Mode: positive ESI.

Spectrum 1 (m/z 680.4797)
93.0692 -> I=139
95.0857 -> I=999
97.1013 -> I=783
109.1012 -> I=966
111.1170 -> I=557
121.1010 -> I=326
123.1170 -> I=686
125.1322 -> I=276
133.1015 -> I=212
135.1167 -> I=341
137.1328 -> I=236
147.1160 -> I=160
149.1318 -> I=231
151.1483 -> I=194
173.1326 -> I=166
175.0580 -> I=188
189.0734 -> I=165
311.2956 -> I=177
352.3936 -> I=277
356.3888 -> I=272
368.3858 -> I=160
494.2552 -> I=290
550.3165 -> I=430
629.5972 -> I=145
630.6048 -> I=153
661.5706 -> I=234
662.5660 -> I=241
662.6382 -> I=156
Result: Fragments with one fitting formula: 173.1326 C13H17+, 151.1483 C11H19+, 149.1318 C11H17+, 137.1328 C10H17+, 135.1167 C10H15+, 133.1015 C10H13+, 125.1322 C9H17+, 123.1170 C9H15+, 121.1010 C9H13+, 111.1170 C8H15+, 109.1012 C8H13+, 97.1013 C7H13+, 95.0857 C7H11+, 93.0692 C7H9+. RT 69.4 min.

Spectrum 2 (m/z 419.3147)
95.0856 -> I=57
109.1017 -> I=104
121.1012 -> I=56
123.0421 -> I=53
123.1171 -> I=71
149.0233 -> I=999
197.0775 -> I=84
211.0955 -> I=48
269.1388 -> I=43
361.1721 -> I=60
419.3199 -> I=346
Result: [M+H]+ of C26H42O4; a weak lead is Diisononyl phthalate, CC(C)CCCCCCOC(=O)c1ccccc1C(=O)OCCCCCCC(C)C or something close to it. Likely class: Benzene and substituted derivatives. (p = 0.60). RT 69.4 min.
Peak formulas, by exact mass: 95.0856 C7H11+ | 109.1017 C8H13+ | 121.1012 C9H13+ | 123.1171 C9H15+ | 149.0233 C8H5O3+ | 211.0955 C11H15O4+ | 419.3199 precursor
Candidates for C26H42O4 [M+H]+, with the chance of each: 0.60 Diisononyl phthalate, CC(C)CCCCCCOC(=O)c1ccccc1C(=O)OCCCCCCC(C)C | 0.03 Octyl decyl phthalate, CCCCCCCCCCOC(=O)c1ccccc1C(=O)OCCCCCCCC | 0.03 Dinonyl phthalate, CCCCCCCCCOC(=O)c1ccccc1C(=O)OCCCCCCCCC | 0.34 not listed

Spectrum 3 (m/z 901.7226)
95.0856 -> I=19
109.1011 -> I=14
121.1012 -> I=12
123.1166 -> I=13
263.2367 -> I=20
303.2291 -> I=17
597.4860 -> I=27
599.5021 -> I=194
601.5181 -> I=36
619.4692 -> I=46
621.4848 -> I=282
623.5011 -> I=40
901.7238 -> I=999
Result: Tentative composition C57H98NaO6+. RT 69.5 min.
Peak formulas, by exact mass: 95.0856 C7H11+ | 109.1011 C8H13+ | 121.1012 C9H13+ | 123.1166 C9H15+ | 263.2367 C18H31O+ | 303.2291 C18H32NaO2+ | 901.7238 precursor

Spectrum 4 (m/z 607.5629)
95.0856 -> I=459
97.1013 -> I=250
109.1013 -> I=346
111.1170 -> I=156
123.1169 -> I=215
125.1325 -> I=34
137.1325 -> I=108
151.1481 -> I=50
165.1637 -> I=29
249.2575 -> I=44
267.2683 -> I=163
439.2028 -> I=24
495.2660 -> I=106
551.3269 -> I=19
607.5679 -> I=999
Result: Ion formula C39H75O4+; adduct and structure open. (p = 1.00). RT 69.5 min.
Peak formulas, by exact mass: 95.0856 C7H11+ | 97.1013 C7H13+ | 109.1013 C8H13+ | 111.1170 C8H15+ | 123.1169 C9H15+ | 125.1325 C9H17+ | 137.1325 C10H17+ | 151.1481 C11H19+ | 165.1637 C12H21+ | 249.2575 C18H33+ | 267.2683 C18H35O+ | 607.5679 precursor

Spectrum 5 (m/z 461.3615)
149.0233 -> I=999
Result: Tentative composition C29H49O4+. (p = 0.74). RT 69.6 min.
Peak formulas, by exact mass: 149.0233 C8H5O3+
Candidates for C29H48O4 [M+H]+, with the chance of each: 0.27 1-O-decyl 2-O-undecyl benzene-1,2-dicarboxylate, CCCCCCCCCCCOC(=O)c1ccccc1C(=O)OCCCCCCCCCC | 0.06 1-O-decyl 2-O-(9-methyldecyl) benzene-1,2-dicarboxylate, CCCCCCCCCCOC(=O)c1ccccc1C(=O)OCCCCCCCCC(C)C | 0.04 1-O-hexadecyl 2-O-(3-methylbutyl) benzene-1,2-dicarboxylate, CCCCCCCCCCCCCCCCOC(=O)c1ccccc1C(=O)OCCC(C)C | 0.04 2-O-(8-methylnonyl) 1-O-undecyl benzene-1,2-dicarboxylate, CCCCCCCCCCCOC(=O)c1ccccc1C(=O)OCCCCCCCC(C)C | 0.03 2-O-hexan-3-yl 1-O-pentadecyl benzene-1,2-dicarboxylate, CCCCCCCCCCCCCCCOC(=O)c1ccccc1C(=O)OC(CC)CCC | 0.56 not listed

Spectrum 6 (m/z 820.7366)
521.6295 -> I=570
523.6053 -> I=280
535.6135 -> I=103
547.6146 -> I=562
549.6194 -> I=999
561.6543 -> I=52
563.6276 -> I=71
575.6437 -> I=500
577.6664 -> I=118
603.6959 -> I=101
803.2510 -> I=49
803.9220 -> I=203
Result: Ion formula C51H98NO6+; adduct and structure open. A better scan would help confirm this. RT 69.7 min.

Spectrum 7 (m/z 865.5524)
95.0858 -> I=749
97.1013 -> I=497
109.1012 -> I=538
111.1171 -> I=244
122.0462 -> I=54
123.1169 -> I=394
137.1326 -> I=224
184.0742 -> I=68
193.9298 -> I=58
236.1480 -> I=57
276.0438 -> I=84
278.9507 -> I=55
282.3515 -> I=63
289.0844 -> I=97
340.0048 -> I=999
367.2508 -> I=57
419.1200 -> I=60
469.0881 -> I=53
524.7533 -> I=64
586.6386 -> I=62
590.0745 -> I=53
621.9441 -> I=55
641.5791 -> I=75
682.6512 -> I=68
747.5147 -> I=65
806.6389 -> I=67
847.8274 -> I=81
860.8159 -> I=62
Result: Fragments with one fitting formula: 137.1326 C10H17+, 123.1169 C9H15+, 111.1171 C8H15+, 109.1012 C8H13+, 97.1013 C7H13+, 95.0858 C7H11+. RT 69.8 min.

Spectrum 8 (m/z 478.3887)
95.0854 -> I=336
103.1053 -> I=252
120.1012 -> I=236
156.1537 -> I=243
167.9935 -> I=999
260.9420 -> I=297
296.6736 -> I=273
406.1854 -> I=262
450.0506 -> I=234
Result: Fragments with one fitting formula: 120.1012 C5H14NO2+, 95.0854 C7H11+. RT 69.8 min.

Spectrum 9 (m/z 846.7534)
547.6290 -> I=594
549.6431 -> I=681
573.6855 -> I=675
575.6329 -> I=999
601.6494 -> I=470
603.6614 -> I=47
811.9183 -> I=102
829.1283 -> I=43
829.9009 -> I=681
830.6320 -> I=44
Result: Tentative composition C53H100NO6+. RT 69.8 min.

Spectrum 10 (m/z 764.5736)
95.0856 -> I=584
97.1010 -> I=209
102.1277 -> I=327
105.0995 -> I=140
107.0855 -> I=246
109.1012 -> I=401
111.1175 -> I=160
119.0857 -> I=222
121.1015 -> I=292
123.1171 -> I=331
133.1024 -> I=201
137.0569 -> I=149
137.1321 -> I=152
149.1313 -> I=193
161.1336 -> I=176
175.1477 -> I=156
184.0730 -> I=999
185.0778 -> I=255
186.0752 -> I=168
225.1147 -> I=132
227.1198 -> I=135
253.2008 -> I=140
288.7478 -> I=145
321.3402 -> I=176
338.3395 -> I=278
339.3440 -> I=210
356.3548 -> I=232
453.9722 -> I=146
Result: Fragments with one fitting formula: 137.1321 C10H17+, 123.1171 C9H15+, 121.1015 C9H13+, 119.0857 C9H11+, 111.1175 C8H15+, 109.1012 C8H13+, 107.0855 C8H11+, 102.1277 C6H16N+, 97.1010 C7H13+, 95.0856 C7H11+. RT 69.9 min.

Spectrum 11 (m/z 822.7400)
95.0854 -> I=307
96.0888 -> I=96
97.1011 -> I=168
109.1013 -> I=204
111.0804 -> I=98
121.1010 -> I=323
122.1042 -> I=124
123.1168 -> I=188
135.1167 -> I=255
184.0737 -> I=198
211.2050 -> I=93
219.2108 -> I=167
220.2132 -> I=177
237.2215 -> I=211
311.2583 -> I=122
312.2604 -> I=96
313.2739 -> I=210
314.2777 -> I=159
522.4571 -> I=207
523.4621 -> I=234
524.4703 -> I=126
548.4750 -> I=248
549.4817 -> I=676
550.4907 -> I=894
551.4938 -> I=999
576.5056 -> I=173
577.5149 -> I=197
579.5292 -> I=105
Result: Fragments with one fitting formula: 135.1167 C10H15+, 123.1168 C9H15+, 121.1010 C9H13+, 109.1013 C8H13+, 97.1011 C7H13+, 95.0854 C7H11+. RT 70.0 min.

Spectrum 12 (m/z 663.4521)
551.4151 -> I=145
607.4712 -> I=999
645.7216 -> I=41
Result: Ion formula C42H64O4P+; adduct and structure open. A better scan would help confirm this. RT 70.2 min.

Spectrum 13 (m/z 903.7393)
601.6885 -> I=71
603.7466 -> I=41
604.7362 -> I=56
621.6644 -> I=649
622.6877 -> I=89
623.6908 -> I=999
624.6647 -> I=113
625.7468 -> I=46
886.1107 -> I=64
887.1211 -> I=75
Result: Ion formula C57H100NaO6+; adduct and structure open. A better scan would help confirm this. RT 70.2 min.

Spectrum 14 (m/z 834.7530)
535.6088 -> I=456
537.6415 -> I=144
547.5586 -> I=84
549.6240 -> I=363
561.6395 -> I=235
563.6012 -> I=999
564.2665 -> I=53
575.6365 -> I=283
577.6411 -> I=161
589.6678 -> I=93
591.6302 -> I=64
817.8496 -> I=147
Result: Tentative composition C52H100NO6+. (p = 0.51). RT 70.3 min.
Peak formulas, by exact mass: 589.6678 C42H85+

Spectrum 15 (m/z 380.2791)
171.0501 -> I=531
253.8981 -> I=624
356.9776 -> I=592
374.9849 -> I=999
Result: Tentative composition C22H38NO4+. RT 70.3 min.

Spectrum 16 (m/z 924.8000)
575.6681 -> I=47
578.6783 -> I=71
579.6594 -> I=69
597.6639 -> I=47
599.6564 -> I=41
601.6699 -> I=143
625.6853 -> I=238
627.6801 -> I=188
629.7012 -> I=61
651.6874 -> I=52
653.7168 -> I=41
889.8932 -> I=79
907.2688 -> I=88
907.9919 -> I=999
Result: Tentative composition C59H106NO6+. Much of the strong signal is not assigned to this ion. RT 70.4 min.

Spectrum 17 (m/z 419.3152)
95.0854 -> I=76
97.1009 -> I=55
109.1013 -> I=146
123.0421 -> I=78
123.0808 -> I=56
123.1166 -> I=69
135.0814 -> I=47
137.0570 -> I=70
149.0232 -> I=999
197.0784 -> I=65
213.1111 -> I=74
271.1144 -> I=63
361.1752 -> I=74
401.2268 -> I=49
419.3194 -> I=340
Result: [M+H]+ of C26H42O4; a weak lead is Diisononyl phthalate, CC(C)CCCCCCOC(=O)c1ccccc1C(=O)OCCCCCCC(C)C or something close to it. (p = 0.59). RT 70.4 min.
Peak formulas, by exact mass: 95.0854 C7H11+ | 97.1009 C7H13+ | 109.1013 C8H13+ | 123.0808 C8H11O+ | 123.1166 C9H15+ | 135.0814 C9H11O+ | 149.0232 C8H5O3+ | 213.1111 C11H17O4+ | 419.3194 precursor
Candidates for C26H42O4 [M+H]+, with the chance of each: 0.59 Diisononyl phthalate, CC(C)CCCCCCOC(=O)c1ccccc1C(=O)OCCCCCCC(C)C | 0.03 Octyl decyl phthalate, CCCCCCCCCCOC(=O)c1ccccc1C(=O)OCCCCCCCC | 0.03 Dinonyl phthalate, CCCCCCCCCOC(=O)c1ccccc1C(=O)OCCCCCCCCC | 0.35 not listed

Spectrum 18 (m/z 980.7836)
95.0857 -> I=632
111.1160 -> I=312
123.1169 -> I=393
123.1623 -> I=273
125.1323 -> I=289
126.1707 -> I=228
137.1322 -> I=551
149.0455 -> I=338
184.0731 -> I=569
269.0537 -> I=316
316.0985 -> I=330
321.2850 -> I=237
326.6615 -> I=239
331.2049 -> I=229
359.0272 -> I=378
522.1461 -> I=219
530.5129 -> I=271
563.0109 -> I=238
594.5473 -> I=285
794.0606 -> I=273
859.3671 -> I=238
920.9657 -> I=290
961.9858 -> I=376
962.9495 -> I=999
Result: Fragments with one fitting formula: 137.1322 C10H17+, 125.1323 C9H17+, 123.1169 C9H15+, 111.1160 C8H15+, 95.0857 C7H11+. RT 70.5 min.

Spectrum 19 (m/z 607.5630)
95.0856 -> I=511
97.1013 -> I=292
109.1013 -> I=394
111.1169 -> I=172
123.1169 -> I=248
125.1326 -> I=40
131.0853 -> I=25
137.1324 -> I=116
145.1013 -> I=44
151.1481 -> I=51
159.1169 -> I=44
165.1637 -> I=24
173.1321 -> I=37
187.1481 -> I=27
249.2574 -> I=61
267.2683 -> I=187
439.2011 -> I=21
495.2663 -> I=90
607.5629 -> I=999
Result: Ion formula C39H75O4+; adduct and structure open. (p = 1.00). RT 70.6 min.
Peak formulas, by exact mass: 95.0856 C7H11+ | 97.1013 C7H13+ | 109.1013 C8H13+ | 111.1169 C8H15+ | 123.1169 C9H15+ | 125.1326 C9H17+ | 131.0853 C10H11+ | 137.1324 C10H17+ | 145.1013 C11H13+ | 151.1481 C11H19+ | 159.1169 C12H15+ | 165.1637 C12H21+ | 173.1321 C13H17+ | 187.1481 C14H19+ | 249.2574 C18H33+ | 267.2683 C18H35O+ | 607.5629 precursor

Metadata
Source: Mus musculus; MERS coronavirus
Instrument: LTQ Orbitrap Velos
Preparation in this study: MPLEx chloroform/methanol extraction of lung homogenate; lipid (organic) phase analysed by LC-MS/MS on an LTQ Orbitrap Velos, positive mode, HSS T3 column.
Strain: C57BL/6J-hDPP4
Treatment: icMERS-CoV MA1 infection, 5x10^4 pfu
Dose: 5x10^4 pfu
Time: day 7
Method: lipidomics LC-MS/MS positive mode, LTQ Orbitrap Velos, HSS T3
Material: lung
Title: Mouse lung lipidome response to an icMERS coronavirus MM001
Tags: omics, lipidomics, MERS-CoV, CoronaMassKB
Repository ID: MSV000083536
